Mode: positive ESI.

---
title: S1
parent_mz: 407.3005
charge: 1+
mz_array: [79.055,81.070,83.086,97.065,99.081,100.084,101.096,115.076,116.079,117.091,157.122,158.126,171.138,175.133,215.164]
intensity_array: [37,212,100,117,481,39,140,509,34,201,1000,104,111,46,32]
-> Best ion formula, uncertain: C21H43O7+. This ion alone may not settle the call. Confidence 0.68. Elutes at 274 s.
Peak formulas, by exact mass: 175.133 C9H19O3+ | 171.138 C10H19O2+ | 157.122 C9H17O2+ | 117.091 C6H13O2+ | 115.076 C6H11O2+ | 101.096 C6H13O+ | 99.081 C6H11O+ | 97.065 C6H9O+ | 83.086 C6H11+ | 81.070 C6H9+

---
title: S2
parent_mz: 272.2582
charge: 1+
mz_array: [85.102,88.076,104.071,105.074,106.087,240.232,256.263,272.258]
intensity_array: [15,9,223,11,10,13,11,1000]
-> [M+H]+ of C16H33NO2; probably 2-(Dodecyldimethylammonio)acetate, CCCCCCCCCCCC[N+](C)(C)CC(=O)[O-] or a near isomer. Confidence 0.78. Elutes at 275 s.
Ranked candidates for C16H33NO2 [M+H]+: 2-(Dodecyldimethylammonio)acetate, CCCCCCCCCCCC[N+](C)(C)CC(=O)[O-]: 0.78 | other: 0.22
Peak formulas, by exact mass: 272.258 precursor | 240.232 C15H30NO+ | 106.087 C4H12NO2+ | 104.071 C4H10NO2+ | 85.102 C6H13+

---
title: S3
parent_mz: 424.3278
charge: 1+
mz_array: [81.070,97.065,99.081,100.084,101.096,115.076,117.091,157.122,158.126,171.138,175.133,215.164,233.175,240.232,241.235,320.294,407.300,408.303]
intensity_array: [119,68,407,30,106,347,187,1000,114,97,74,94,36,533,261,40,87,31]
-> Best ion formula, uncertain: C21H46NO7+. This scan alone may not settle the call. Confidence 0.69. Elutes at 274 s.
Ranked candidates for C21H42O7 [M+NH4]+: C=CCOCC(C)OCC(C)OCC(C)OCC(C)OCC(C)OCC(C)O: 0.11 | C=CCOCCCOCCCOCCCOCCCOCCCOCCCO (in silico): 0.03 | other: 0.86
Peak formulas, by exact mass: 407.300 C21H43O7+ | 215.164 C12H23O3+ | 175.133 C9H19O3+ | 171.138 C10H19O2+ | 157.122 C9H17O2+ | 117.091 C6H13O2+ | 115.076 C6H11O2+ | 101.096 C6H13O+ | 99.081 C6H11O+ | 97.065 C6H9O+ | 81.070 C6H9+

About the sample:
Listed for the study as a whole: Homo sapiens, environmental samples
MS platform: Orbitrap (Q-Exactive)
Study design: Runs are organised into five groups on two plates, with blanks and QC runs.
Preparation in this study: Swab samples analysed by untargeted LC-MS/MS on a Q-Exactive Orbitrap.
Material: swab
